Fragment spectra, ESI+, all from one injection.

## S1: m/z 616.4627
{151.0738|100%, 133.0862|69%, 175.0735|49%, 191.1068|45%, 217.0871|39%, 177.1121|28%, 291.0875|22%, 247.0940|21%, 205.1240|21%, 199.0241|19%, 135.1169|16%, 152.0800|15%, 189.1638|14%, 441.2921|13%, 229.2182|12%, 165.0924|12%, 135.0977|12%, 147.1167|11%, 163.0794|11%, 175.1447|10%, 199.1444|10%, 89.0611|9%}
Composition C30H66NO11+; not identified further. This scan alone may not settle the call. Elutes at 395 s.

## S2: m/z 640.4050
{151.0757|100% = C9H11O2+, 191.1075|51%, 429.3321|38%, 175.0757|24% = C11H11O2+, 205.1215|14% = C13H17O2+, 291.0886|13% = C18H13NO3+•, 217.0857|9% = C13H13O3+, 165.0911|7% = C10H13O2+, 247.0969|7% = C14H15O4+, 152.0741|7%, 512.3510|6%, 411.3209|6%, 141.0150|5%, 430.3426|5%, 175.1111|5% = C12H15O+, 219.1392|5%, 192.1081|5%, 292.0870|4%, 327.1077|4% = C15H19O8+, 469.3227|4%, 177.0904|4%, 153.0839|3%}
Tentative composition C34H58NO10+. Elutes at 432 s.
Chance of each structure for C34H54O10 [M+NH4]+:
  Cc1c(OC2OC(C(=O)O)C(O)C(O)C2O)cc2c(c1C)OC(C)(CCCC(C)CCCC(C)CCCC(C)C(=O)O)CC2 (in silico): 0.07
  Cc1c(O)cc2c(c1C)OC(C)(CCCC(C)CCCC(C)CCCC(C)C(=O)OC1OC(C(=O)O)C(O)C(O)C1O)CC2 (in silico): 0.03
  something else: 0.90

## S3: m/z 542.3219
{184.0731|100%, 146.9818|34% = C2H5NaO4P+, 337.2755|14% = C24H35N+•, 147.1182|6%, 484.2566|5%, 165.0951|4%, 86.0964|4%, 483.2331|4%, 85.0635|4%, 198.0947|4%, 123.0446|3%, 283.1727|3%, 125.0001|3%, 187.0760|3%, 187.1147|3%, 135.0846|3%, 266.9561|3%, 141.1013|2%, 133.0983|2%, 279.0815|2%, 82.0631|2%, 119.0566|2%}
Tentative composition C26H50NNaO7P+. Likely class: Glycerophospholipids. Elutes at 382 s.

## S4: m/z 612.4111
{137.0601|100% = C8H9O2+, 177.0897|49% = C11H13O2+, 161.0589|20% = C10H9O2+, 191.1079|15%, 178.0961|11%, 277.0658|11%, 233.0826|8%, 467.3441|8%, 151.0706|8%, 466.3419|7%, 138.0622|7%, 141.0161|6%, 163.0762|6%, 201.0966|5%, 273.1116|5% = C16H17O4+, 401.3497|4%, 203.0728|4%, 425.3455|4%, 317.2083|4%, 278.0730|4%, 137.1293|4%, 179.0717|4%}
Tentative composition C33H58NO9+. This scan alone may not settle the call. Elutes at 428 s.

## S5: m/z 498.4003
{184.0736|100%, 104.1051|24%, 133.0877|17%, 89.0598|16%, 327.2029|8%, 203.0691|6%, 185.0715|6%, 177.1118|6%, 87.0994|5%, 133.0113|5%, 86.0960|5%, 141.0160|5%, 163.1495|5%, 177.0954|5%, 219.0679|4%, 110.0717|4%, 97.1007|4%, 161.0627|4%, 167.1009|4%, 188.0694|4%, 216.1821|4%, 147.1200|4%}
By mass alone: 89.0598 C4H9O2+, 86.0960 C5H12N+. Elutes at 423 s.

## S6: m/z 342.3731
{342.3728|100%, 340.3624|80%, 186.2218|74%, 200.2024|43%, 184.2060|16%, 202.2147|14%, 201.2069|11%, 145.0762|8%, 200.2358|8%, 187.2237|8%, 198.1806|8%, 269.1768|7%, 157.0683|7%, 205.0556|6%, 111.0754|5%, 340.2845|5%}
Tentative composition C22H48NO+. The call may need more than this one scan. Elutes at 420 s.

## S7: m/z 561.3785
{141.0179|100% = C6H5O4+, 385.3446|41% = C27H45O+, 159.0317|31%, 149.1339|29%, 161.1309|27%, 147.1165|24% = C11H15+, 201.1642|23% = C15H21+, 163.1474|22% = C12H19+, 561.3705|18%, 203.1813|17%, 386.3553|17% = C27H46O+•, 257.2258|16% = C19H29+, 215.1882|16%, 113.0220|15%, 135.1175|15% = C10H15+, 95.0864|14%, 133.1016|14% = C10H13+, 175.1480|14% = C13H19+, 237.2199|14% = C16H29O+, 191.1812|12%, 241.0704|12% = C11H13O6+, 213.1635|11% = C16H21+}
Tentative composition C33H53O7+. Elutes at 405 s.

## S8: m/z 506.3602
{184.0732|100% = C5H15NO4P+, 104.1066|69% = C5H14NO+, 503.3549|68%, 125.0003|36% = C2H6O4P+, 504.3571|29%, 506.3613|24%, 86.0931|10%, 240.1015|10%, 181.0299|10%, 185.0776|5%, 166.0634|4%, 149.0269|4%, 200.1744|3%, 211.1378|3%, 206.0663|3%, 327.2829|3%, 126.0040|3%, 205.1160|3%, 107.0829|3%, 476.2774|3%, 105.1098|3%, 432.2339|3%}
Likely the lipid LPC O-18:2 (C26H52NO6P, [M+H]+). This scan alone may not settle the call. Elutes at 422 s.

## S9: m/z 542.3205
{483.2467|100% = C23H41NaO7P+ loss of C3H9N, 184.0745|50% = C12H10NO+, 104.1075|42% = C5H14NO+, 146.9838|32% = C4H4O4P+, 484.2466|27%, 337.2747|16% = C21H37O3+, 86.0960|11% = C5H12N+, 542.3278|7%, 439.2213|5% = C21H37NaO6P+, 123.0414|5% = C5H8NaO2+, 485.2569|5%, 95.0858|4% = C7H11+, 185.0749|4%, 176.9911|3%, 373.1813|3%, 337.2469|3%, 147.0459|3%, 192.1236|3%, 156.0739|3%, 315.2693|3%, 107.0477|3%, 147.9851|3%}
Ion C26H50NNaO7P+, likely [M+Na]+ of C26H50NO7P; structure open. Likely class: Glycerophospholipids. Elutes at 385 s.

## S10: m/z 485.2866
{313.2725|100% = C19H37O3+, 314.2764|25%, 98.9826|24%, 155.0119|24%, 159.1143|14%, 145.1042|10%, 141.0176|9% = C6H5O4+, 380.2207|9%, 483.3168|8%, 95.0851|8% = C7H11+, 141.1268|7% = C9H17O+, 173.0161|7%, 89.0577|7%, 116.9909|7%, 483.2909|7%, 134.0882|7%, 149.1315|7% = C11H17+, 204.0874|7%, 328.1752|6%, 125.0975|6%, 87.0463|6%, 239.1613|6%}
Likely the lipid LPG 16:0 (C22H45O9P, [M+H]+). Elutes at 395 s.

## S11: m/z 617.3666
{441.3335|100% = C27H46NaO3+, 199.0220|24%, 442.3342|20%, 617.3641|17% = C33H54NaO9+ precursor, 165.0901|8% = C10H13O2+, 177.0907|7% = C11H13O2+, 137.0573|6% = C6H10NaO2+, 166.0932|4%, 442.2710|4%, 234.0844|3%, 159.1150|3%, 218.1448|3%, 138.0639|3%, 139.0671|3%, 125.1330|3%, 167.0744|3%, 157.1340|3%, 349.2074|3%, 151.1161|3%, 163.0677|3%, 350.1312|3%, 540.0267|3%}
Tentative composition C33H54NaO9+. This scan alone may not settle the call. Elutes at 428 s.

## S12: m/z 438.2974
{266.2835|100% = C18H36N+, 284.2953|26% = C18H38NO+, 267.2865|23%, 155.0117|8%, 98.9848|6% = H4O4P+, 364.2602|4% = C18H39NO4P+ loss of C3H6O2, 84.0787|4%, 420.2971|3%, 107.0835|3%, 268.2835|3%, 266.2382|2%, 421.2960|2%}
A weak lead: LPE O-16:1, C21H44NO6P, [M+H]+. This scan alone may not settle the call. Elutes at 404 s.

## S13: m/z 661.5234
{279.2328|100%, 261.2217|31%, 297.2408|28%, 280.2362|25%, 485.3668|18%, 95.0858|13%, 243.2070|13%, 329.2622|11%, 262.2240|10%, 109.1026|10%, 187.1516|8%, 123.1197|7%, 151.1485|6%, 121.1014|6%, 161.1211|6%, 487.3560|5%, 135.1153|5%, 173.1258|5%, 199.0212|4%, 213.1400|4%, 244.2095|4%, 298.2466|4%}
By mass alone: 151.1485 C11H19+, 121.1014 C9H13+, 95.0858 C7H11+. Elutes at 405 s.

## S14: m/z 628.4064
{137.0592|100% = C8H9O2+, 417.3383|28% = C30H43N+•, 177.0914|17% = C11H13O2+, 233.0823|11% = C16H11NO+•, 277.0641|11%, 165.0877|9%, 109.0997|9%, 162.0486|8%, 161.0487|8%, 192.1596|7% = C9H22NO3+, 399.3245|7% = C27H43O2+, 163.0767|7%, 209.1451|7%, 217.1519|7%, 201.1236|6%, 131.0904|6%, 418.3348|6%, 352.2698|6% = C17H38NO6+, 193.0586|6%, 203.0679|6%, 283.0909|6%, 131.0304|6%}
Tentative composition C33H58NO10+. Another ion of the same compound would help confirm this. Elutes at 381 s.

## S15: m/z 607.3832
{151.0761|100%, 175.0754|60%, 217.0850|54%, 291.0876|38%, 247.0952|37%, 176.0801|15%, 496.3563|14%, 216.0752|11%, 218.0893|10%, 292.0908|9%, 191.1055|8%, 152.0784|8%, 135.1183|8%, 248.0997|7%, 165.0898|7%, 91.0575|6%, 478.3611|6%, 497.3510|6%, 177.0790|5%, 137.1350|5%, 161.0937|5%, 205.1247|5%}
Tentative composition C34H55O9+. This scan alone may not settle the call. Elutes at 391 s.

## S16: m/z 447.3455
{151.0743|100% = C9H11O2+, 191.1072|26% = C12H15O2+, 123.0806|12% = C8H11O+, 152.0777|8%, 175.1157|7%, 189.0927|7%, 165.0891|6%, 273.1048|6%, 124.0700|6%, 104.1052|6%, 236.1817|5%, 269.1508|5%, 109.1021|5%, 156.0685|5%}
Composition C28H47O4+; not identified further. This scan alone may not settle the call. Elutes at 433 s.
Chance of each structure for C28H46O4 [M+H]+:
  13'-Carboxy-gamma-tocopherol, Cc1c(O)cc2c(c1C)OC(C)(CCCC(C)CCCC(C)CCCC(C)C(=O)O)CC2: 0.11
  something else: 0.89

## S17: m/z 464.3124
{292.2986|100% = C20H38N+, 293.3036|20%, 310.3129|15%, 95.0868|9%, 311.3120|7%, 390.2676|7%, 155.0103|5% = C3H8O5P+, 84.0834|5%, 124.0119|5%, 124.9959|4%, 446.3068|4%, 177.1644|4%, 98.9784|3%, 327.2918|3%, 294.3006|3%, 390.2030|3%, 175.1448|3%, 137.1341|3%, 156.0108|3%, 237.8759|3%, 155.1209|3%, 184.0676|3%}
A weak lead: LPE O-18:2, C23H46NO6P, [M+H]+. This scan alone may not settle the call. Elutes at 413 s.

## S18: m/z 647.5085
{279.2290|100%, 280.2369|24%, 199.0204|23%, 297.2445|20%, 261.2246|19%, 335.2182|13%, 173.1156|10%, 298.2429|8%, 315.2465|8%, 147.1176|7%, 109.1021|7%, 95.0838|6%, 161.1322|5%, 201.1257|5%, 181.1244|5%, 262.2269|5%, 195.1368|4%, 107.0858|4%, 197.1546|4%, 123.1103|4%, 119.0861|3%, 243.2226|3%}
Tentative composition C36H71O9+. This scan alone may not settle the call. Some main peaks are unassigned, so the spectrum may be mixed. Elutes at 370 s.

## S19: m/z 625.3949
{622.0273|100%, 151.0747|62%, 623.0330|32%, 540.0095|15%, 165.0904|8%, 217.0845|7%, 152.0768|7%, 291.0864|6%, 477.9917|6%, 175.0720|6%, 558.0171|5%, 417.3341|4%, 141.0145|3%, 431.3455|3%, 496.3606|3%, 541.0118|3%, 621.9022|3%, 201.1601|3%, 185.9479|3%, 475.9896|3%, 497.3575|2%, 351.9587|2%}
Ion C34H57O10+, likely [M+H]+ of C34H56O10; structure open. Some main peaks are unassigned, so the spectrum may be mixed. Elutes at 393 s.

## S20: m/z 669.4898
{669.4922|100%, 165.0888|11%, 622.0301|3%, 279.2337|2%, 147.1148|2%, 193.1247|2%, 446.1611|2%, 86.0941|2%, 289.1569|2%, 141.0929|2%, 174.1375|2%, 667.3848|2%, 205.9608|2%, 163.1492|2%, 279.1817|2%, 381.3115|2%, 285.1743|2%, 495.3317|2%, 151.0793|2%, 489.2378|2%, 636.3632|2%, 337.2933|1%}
Tentative composition C36H70NaO9+. Another ion of the same compound would help confirm this. Elutes at 369 s.

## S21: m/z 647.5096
{279.2305|100% = C18H31O2+, 261.2208|32% = C18H29O+, 297.2411|28% = C18H33O3+, 280.2350|22%, 199.0211|13%, 335.2159|10%, 109.1024|9%, 243.2092|8% = C18H27+, 209.1530|7% = C13H21O2+, 123.1185|6%, 147.1164|6% = C11H15+, 298.2444|6%, 262.2267|6%, 95.0848|5% = C7H11+, 135.1158|5% = C10H15+, 165.1279|4%, 181.1233|4%, 149.1344|3%, 315.2419|3%, 187.1329|3%, 244.2143|3%, 173.1249|3%}
Tentative composition C36H71O9+. Elutes at 369 s.

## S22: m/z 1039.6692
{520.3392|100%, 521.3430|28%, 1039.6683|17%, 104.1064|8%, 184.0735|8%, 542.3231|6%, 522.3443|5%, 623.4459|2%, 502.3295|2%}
Composition C52H101N2O14P2+; not identified further. Another ion of the same compound would help confirm this. Some main peaks are unassigned, so the spectrum may be mixed. Elutes at 388 s.

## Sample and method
Organism: Mus musculus
Mass spectrometer: maXis
Preparation in this study: Fecal extracts analysed by LC-MS/MS on a maXis qTOF instrument; solvent blanks were run between samples.
Method: maXis qTOF, LC-MS/MS
Material: feces
Time: 24 hours
Treatment: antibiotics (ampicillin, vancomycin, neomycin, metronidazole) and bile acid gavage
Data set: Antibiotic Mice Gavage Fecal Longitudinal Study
